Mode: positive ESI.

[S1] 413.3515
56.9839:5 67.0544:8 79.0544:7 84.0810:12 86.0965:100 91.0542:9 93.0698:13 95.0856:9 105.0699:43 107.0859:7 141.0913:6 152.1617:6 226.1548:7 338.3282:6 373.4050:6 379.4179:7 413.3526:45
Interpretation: Ion formula probably C27H45N2O+. Retention time: 6.1 min.
Assigned peaks: 67.0544 C5H7+; 79.0544 C6H7+; 84.0810 C5H10N+; 86.0965 C5H12N+; 91.0542 C7H7+; 93.0698 C7H9+; 95.0856 C7H11+; 105.0699 C8H9+; 107.0859 C8H11+; 413.3526 C27H45N2O+ precursor

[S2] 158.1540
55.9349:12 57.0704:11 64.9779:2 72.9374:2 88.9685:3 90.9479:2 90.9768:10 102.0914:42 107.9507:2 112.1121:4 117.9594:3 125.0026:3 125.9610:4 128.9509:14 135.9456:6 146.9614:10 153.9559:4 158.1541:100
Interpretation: C9H20NO+; most likely C9H19NO as [M+H]+. No structure assigned. Retention time: 6.1 min.

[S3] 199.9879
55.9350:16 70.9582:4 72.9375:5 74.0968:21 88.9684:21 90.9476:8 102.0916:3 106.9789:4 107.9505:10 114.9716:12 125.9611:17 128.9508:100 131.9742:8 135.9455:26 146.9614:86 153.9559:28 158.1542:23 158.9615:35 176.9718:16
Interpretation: Likely inorganic or metal-containing ion. Retention time: 6.1 min.

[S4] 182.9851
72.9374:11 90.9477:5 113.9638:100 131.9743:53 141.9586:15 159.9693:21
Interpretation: Likely inorganic or metal-containing ion. Retention time: 6.1 min.

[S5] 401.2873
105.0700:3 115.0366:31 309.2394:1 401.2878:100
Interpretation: C20H42NaO6+; most likely C20H42O6 as [M+Na]+. No structure assigned. This scan alone may not settle the call. Retention time: 6.0 min.
Assigned peaks: 105.0700 C8H9+; 115.0366 C3H8NaO3+; 309.2394 C17H34NaO3+ loss of C3H8O3; 401.2878 C20H42NaO6+ precursor

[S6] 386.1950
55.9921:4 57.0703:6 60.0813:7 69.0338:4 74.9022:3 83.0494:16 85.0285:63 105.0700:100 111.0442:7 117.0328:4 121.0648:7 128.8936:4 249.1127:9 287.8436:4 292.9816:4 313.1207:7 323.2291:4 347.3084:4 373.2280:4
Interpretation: Ion formula probably C22H28NO5+. Retention time: 6.1 min.
Assigned peaks: 57.0703 C4H9+; 69.0338 C4H5O+; 83.0494 C5H7O+; 85.0285 C4H5O2+; 105.0700 C8H9+; 111.0442 C6H7O2+; 117.0328 C8H5O+; 121.0648 C8H9O+; 249.1127 C14H17O4+

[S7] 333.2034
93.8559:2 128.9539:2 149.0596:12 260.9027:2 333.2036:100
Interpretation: Ion formula probably C18H30NaO4+. This scan alone may not settle the call. Retention time: 6.1 min.
Ranked candidates for C18H30O4 [M+Na]+: 4-hydroxy-6-(2-hydroxytridecyl)-pyran-2-one, CCCCCCCCCCCC(O)Cc1cc(O)cc(=O)o1 (0.07); Hygrophorone C12, CCCCCCCCCCCCC(=O)C1(O)C(=O)C=CC1O (0.03); none of these (0.90)
Assigned peaks: 149.0596 C9H9O2+; 333.2036 C18H30NaO4+ precursor

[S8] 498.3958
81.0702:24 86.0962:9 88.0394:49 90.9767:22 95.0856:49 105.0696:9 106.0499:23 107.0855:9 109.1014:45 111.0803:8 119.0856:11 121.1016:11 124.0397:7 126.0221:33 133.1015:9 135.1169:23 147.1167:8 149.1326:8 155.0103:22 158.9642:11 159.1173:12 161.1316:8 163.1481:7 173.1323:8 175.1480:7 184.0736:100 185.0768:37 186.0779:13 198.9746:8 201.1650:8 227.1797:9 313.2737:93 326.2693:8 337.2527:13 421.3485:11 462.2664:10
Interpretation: Fragments with one fitting formula: 173.1323 C13H17+, 163.1481 C12H19+, 159.1173 C12H15+, 149.1326 C11H17+, 147.1167 C11H15+, 135.1169 C10H15+, 133.1015 C10H13+, 124.0397 C6H6NO2+, 121.1016 C9H13+, 119.0856 C9H11+, 109.1014 C8H13+, 107.0855 C8H11+, 106.0499 C3H8NO3+, 105.0696 C8H9+, 95.0856 C7H11+, 88.0394 C3H6NO2+, 86.0962 C5H12N+, 81.0702 C6H9+. Retention time: 6.1 min.
